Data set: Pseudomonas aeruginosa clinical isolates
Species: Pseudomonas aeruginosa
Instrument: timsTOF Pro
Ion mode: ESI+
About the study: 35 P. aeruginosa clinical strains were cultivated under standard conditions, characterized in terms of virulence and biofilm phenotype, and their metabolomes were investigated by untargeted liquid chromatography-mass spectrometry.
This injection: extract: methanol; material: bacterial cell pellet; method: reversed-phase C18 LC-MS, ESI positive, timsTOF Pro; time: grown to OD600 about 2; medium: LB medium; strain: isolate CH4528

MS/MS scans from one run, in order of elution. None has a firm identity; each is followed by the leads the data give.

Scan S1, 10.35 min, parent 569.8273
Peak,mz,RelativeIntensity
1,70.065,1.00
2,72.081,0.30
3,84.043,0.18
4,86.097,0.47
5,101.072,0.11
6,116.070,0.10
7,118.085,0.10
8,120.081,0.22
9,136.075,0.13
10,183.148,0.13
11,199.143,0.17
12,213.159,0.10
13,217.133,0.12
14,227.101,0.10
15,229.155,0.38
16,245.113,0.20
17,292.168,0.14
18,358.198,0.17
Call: Fragments with one fitting formula: 120.081 C8H10N+, 116.070 C5H10NO2+, 101.072 C4H9N2O+, 86.097 C5H12N+, 72.081 C4H10N+, 70.065 C4H8N+. No confident formula. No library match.

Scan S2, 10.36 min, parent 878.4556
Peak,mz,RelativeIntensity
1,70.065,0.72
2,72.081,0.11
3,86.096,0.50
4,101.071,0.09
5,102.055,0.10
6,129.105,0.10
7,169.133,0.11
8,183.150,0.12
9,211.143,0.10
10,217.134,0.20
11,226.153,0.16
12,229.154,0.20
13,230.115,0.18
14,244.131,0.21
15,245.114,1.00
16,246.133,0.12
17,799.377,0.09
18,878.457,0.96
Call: Best ion formula, uncertain: C47H60N9O8+. Confidence 0.54.
Peak assignments: 878.457 C47H60N9O8+ (precursor); 246.133 C11H20NO5+; 244.131 C11H14N7+; 230.115 C10H12N7+; 217.134 C13H17N2O+; 183.150 C10H19N2O+; 169.133 C9H17N2O+; 102.055 C4H8NO2+; 101.071 C4H9N2O+; 86.096 C5H12N+; 72.081 C4H10N+; 70.065 C4H8N+

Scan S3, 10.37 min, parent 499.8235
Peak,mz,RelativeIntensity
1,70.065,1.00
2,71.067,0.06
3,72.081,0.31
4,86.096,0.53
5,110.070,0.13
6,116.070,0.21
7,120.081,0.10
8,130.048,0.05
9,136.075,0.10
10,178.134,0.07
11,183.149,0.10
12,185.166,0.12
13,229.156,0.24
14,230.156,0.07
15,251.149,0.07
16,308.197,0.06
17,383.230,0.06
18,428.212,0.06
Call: Fragments with one fitting formula: 120.081 C8H10N+, 116.070 C5H10NO2+, 86.096 C5H12N+, 72.081 C4H10N+, 70.065 C4H8N+. No confident formula. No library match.

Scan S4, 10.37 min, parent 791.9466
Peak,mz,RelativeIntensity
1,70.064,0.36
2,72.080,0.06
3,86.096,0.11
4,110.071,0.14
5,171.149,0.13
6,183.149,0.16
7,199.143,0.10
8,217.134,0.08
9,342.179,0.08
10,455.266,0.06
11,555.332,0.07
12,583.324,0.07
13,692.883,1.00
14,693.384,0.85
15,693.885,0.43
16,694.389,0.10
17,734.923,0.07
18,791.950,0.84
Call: Fragments with one fitting formula: 171.149 C9H19N2O+, 110.071 C5H8N3+, 86.096 C5H12N+. No confident formula. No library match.

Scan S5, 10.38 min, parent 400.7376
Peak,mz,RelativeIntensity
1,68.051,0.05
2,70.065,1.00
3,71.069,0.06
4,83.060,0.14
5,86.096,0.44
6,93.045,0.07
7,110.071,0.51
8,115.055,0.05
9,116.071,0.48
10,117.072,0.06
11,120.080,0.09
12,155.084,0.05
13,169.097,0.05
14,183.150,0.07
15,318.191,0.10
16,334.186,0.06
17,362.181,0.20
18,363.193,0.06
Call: Fragments with one fitting formula: 116.071 C5H10NO2+, 115.055 C9H7+, 110.071 C5H8N3+, 93.045 C5H5N2+, 86.096 C5H12N+, 83.060 C4H7N2+, 70.065 C4H8N+. No confident formula. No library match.

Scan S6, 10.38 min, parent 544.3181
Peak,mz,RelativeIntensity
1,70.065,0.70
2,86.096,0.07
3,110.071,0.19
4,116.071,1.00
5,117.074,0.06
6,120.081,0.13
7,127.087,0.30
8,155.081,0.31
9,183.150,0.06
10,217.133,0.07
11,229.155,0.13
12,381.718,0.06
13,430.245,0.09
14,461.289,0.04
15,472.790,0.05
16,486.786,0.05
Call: Fragments with one fitting formula: 155.081 C7H11N2O2+, 127.087 C6H11N2O+, 120.081 C8H10N+, 116.071 C5H10NO2+, 110.071 C5H8N3+, 86.096 C5H12N+, 70.065 C4H8N+. Formula candidates: C33H42N3O4+, score 0.08. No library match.

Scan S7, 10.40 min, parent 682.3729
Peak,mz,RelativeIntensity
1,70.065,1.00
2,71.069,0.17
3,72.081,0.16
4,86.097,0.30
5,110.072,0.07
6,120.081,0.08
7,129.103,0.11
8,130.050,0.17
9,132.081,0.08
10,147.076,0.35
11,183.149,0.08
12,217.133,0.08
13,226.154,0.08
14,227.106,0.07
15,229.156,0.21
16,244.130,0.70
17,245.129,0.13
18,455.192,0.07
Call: Fragments with one fitting formula: 132.081 C9H10N+, 130.050 C5H8NO3+, 129.103 C6H13N2O+, 120.081 C8H10N+, 110.072 C5H8N3+, 86.097 C5H12N+, 72.081 C4H10N+, 70.065 C4H8N+. No confident formula. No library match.

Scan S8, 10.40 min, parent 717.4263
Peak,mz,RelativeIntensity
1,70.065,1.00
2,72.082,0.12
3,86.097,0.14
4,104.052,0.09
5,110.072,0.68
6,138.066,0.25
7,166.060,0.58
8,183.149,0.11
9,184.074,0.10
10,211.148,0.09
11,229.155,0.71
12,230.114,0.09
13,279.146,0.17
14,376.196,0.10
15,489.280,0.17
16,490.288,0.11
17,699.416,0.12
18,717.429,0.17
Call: Ion C35H57N8O8+, likely [M+H]+ of C35H56N8O8; structure open. Confidence 0.83.
Peak assignments: 717.429 C35H57N8O8+ (precursor); 490.288 C21H40N5O8+; 279.146 C13H19N4O3+; 230.114 C9H16N3O4+; 229.155 C11H21N2O3+; 211.148 C16H19+; 184.074 C10H8N4+•; 183.149 C10H19N2O+; 138.066 C6H8N3O+; 110.072 C5H8N3+; 86.097 C5H12N+; 72.082 C4H10N+; 70.065 C4H8N+

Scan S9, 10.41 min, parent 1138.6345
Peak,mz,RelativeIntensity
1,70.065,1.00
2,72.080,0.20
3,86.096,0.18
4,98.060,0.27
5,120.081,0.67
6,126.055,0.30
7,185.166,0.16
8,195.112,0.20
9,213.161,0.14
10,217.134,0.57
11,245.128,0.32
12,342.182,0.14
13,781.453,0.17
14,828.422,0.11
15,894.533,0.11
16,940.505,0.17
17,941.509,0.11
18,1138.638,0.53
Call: Fragments with one fitting formula: 126.055 C6H8NO2+, 120.081 C8H10N+, 86.096 C5H12N+, 70.065 C4H8N+. No confident formula. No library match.

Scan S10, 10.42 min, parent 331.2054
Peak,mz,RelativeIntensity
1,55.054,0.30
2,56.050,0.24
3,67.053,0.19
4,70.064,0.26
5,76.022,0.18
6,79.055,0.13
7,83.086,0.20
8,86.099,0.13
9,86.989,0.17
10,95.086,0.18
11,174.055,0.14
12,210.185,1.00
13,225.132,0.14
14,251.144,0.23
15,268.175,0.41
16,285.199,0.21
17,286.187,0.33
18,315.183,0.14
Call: The ion is C16H31N2O3S+. This scan alone may not settle the call. Confidence 0.94.
Peak assignments: 285.199 C15H29N2OS+ loss of CH2O2; 225.132 C13H21OS+ loss of C3H10N2O2; 210.185 C13H24NO+ loss of C3H7NO2S; 95.086 C7H11+; 86.989 C3H3OS+; 83.086 C6H11+; 79.055 C6H7+; 76.022 C2H6NS+; 70.064 C4H8N+; 67.053 C5H7+; 56.050 C3H6N+; 55.054 C4H7+

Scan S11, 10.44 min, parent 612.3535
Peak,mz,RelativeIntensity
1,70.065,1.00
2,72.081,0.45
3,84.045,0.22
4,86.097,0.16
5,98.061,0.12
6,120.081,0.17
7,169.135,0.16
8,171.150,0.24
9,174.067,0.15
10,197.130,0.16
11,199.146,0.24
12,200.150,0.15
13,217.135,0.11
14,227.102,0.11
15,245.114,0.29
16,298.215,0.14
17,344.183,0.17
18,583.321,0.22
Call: Fragments with one fitting formula: 120.081 C8H10N+, 86.097 C5H12N+, 84.045 C4H6NO+, 72.081 C4H10N+, 70.065 C4H8N+. No confident formula. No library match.

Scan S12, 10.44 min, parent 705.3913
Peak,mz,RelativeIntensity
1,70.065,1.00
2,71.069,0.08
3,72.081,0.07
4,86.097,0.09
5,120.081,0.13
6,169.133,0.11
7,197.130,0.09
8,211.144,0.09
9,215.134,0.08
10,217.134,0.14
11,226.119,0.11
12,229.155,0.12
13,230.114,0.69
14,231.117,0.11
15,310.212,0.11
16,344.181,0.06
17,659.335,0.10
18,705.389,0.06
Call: Fragments with one fitting formula: 120.081 C8H10N+, 86.097 C5H12N+, 72.081 C4H10N+, 70.065 C4H8N+. No confident formula. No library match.

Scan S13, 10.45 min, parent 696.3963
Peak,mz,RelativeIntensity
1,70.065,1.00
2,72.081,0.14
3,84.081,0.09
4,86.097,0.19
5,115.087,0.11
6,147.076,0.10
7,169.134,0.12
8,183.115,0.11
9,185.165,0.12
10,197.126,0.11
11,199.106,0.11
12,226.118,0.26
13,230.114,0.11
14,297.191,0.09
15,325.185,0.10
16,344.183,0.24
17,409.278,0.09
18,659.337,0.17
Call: Fragments with one fitting formula: 169.134 C9H17N2O+, 115.087 C5H11N2O+, 86.097 C5H12N+, 84.081 C5H10N+, 72.081 C4H10N+, 70.065 C4H8N+. No confident formula. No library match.

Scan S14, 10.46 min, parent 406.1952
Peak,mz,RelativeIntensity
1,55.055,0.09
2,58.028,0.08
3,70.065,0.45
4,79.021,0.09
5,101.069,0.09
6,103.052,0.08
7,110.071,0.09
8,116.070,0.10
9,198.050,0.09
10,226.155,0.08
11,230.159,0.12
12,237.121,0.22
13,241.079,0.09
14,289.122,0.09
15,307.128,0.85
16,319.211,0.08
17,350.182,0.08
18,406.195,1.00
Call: Ion C18H29N3NaO6+, likely [M+Na]+ of C18H29N3O6; structure open. Another ion of the same compound would help confirm this. Confidence 0.74.
Peak assignments: 406.195 C18H29N3NaO6+ (precursor); 241.079 C8H14N2NaO5+ loss of C10H15NO; 237.121 C10H18N2NaO3+ loss of C8H11NO3; 226.155 C11H20N3O2+ loss of C7H9NaO4; 116.070 C5H10NO2+; 110.071 C5H8N3+; 70.065 C4H8N+

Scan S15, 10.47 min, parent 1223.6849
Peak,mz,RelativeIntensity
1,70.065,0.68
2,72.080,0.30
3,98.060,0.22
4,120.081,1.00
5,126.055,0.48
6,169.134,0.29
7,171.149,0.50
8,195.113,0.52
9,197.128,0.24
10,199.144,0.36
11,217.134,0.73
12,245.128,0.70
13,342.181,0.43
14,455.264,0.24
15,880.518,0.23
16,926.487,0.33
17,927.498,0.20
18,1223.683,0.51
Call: Fragments with one fitting formula: 171.149 C9H19N2O+, 169.134 C9H17N2O+, 126.055 C6H8NO2+, 120.081 C8H10N+, 98.060 C5H8NO+, 70.065 C4H8N+. No confident formula. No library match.

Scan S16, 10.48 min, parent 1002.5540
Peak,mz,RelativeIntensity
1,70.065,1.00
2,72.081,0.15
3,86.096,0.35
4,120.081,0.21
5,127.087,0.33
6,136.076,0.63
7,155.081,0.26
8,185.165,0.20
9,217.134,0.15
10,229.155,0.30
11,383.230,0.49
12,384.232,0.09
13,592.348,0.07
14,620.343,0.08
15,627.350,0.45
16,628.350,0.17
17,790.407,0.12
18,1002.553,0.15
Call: Best ion formula, uncertain: C49H72N13O10+. Confidence 0.56.
Peak assignments: 1002.553 C49H72N13O10+ (precursor); 229.155 C11H21N2O3+; 217.134 C13H17N2O+; 185.165 C10H21N2O+; 155.081 C7H11N2O2+; 136.076 C8H10NO+; 127.087 C6H11N2O+; 120.081 C8H10N+; 86.096 C5H12N+; 72.081 C4H10N+; 70.065 C4H8N+

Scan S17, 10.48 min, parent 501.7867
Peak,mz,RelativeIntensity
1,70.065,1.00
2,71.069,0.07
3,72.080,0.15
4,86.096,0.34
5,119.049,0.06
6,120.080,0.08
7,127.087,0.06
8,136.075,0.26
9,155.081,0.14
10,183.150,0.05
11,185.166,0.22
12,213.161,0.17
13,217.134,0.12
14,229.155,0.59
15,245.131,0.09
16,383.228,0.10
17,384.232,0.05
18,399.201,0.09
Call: Fragments with one fitting formula: 155.081 C7H11N2O2+, 127.087 C6H11N2O+, 120.080 C8H10N+, 86.096 C5H12N+, 72.080 C4H10N+, 70.065 C4H8N+. No confident formula. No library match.

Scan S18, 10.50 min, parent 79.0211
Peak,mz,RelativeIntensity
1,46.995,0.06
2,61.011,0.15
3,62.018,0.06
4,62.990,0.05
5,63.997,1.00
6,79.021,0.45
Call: Likely Dimethyl sulfoxide, C[S+](C)[O-] (C2H6OS, [M+H]+). Confidence 0.78.
Peak assignments: 79.021 C2H7OS+ (precursor); 62.990 CH3OS+ loss of CH4; 61.011 C2H5S+ loss of H2O; 46.995 CH3S+ loss of CH4O
Chance of each structure for C2H6OS [M+H]+: Dimethyl sulfoxide, C[S+](C)[O-], p=0.78; other, p=0.22

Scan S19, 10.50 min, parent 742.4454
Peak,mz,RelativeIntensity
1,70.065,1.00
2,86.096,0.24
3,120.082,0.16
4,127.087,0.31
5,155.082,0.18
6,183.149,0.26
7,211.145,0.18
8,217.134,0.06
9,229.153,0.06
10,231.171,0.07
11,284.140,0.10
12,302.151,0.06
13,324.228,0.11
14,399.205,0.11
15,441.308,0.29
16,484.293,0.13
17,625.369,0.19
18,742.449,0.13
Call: Fragments with one fitting formula: 155.082 C7H11N2O2+, 127.087 C6H11N2O+, 120.082 C8H10N+, 86.096 C5H12N+, 70.065 C4H8N+. No confident formula. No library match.

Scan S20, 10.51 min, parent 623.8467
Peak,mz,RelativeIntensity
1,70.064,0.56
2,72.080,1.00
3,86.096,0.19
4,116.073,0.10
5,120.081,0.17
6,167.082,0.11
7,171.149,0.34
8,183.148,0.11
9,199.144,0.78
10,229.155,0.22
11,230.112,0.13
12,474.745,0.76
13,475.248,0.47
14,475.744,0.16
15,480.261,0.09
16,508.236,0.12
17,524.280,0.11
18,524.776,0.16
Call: Fragments with one fitting formula: 171.149 C9H19N2O+, 167.082 C8H11N2O2+, 120.081 C8H10N+, 86.096 C5H12N+. No confident formula. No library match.

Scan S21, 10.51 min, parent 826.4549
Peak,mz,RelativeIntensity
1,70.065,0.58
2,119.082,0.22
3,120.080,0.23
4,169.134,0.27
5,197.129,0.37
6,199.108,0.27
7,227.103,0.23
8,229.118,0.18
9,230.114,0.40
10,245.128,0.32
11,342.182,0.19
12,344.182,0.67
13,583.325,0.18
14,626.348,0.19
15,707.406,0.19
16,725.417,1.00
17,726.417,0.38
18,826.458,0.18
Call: Fragments with one fitting formula: 119.082 C4H11N2O2+, 70.065 C4H8N+. No confident formula. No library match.

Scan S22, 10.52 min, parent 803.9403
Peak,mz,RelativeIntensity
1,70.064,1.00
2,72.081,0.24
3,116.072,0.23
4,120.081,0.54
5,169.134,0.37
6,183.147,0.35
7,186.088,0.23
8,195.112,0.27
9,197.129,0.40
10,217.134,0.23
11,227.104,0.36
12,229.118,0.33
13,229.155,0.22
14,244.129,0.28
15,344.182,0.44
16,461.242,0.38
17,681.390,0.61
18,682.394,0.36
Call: Fragments with one fitting formula: 169.134 C9H17N2O+, 120.081 C8H10N+, 72.081 C4H10N+. No confident formula. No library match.

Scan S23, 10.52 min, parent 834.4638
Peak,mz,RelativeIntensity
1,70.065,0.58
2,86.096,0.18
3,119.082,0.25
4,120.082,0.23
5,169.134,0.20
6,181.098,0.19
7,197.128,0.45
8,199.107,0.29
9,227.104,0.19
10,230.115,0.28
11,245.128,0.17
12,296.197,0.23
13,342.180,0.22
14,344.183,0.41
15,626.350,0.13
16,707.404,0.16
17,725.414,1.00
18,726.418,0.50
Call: Fragments with one fitting formula: 169.134 C9H17N2O+, 120.082 C8H10N+, 86.096 C5H12N+, 70.065 C4H8N+. No confident formula. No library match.

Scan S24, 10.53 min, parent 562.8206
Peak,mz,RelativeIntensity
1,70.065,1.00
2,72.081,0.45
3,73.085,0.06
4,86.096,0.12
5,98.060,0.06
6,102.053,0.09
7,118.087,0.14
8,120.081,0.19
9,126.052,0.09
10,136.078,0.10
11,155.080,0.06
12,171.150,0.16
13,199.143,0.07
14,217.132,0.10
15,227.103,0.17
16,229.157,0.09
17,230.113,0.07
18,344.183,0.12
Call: Fragments with one fitting formula: 171.150 C9H19N2O+, 120.081 C8H10N+, 118.087 C5H12NO2+, 98.060 C5H8NO+, 72.081 C4H10N+. No confident formula. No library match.

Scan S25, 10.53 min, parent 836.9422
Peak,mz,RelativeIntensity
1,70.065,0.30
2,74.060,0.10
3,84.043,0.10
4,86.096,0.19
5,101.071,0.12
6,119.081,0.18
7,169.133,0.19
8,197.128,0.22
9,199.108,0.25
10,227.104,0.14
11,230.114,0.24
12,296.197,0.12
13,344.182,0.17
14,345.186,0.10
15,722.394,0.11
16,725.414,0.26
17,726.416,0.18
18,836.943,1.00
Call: Fragments with one fitting formula: 119.081 C4H11N2O2+, 101.071 C4H9N2O+, 86.096 C5H12N+, 74.060 C3H8NO+, 70.065 C4H8N+. No confident formula. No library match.
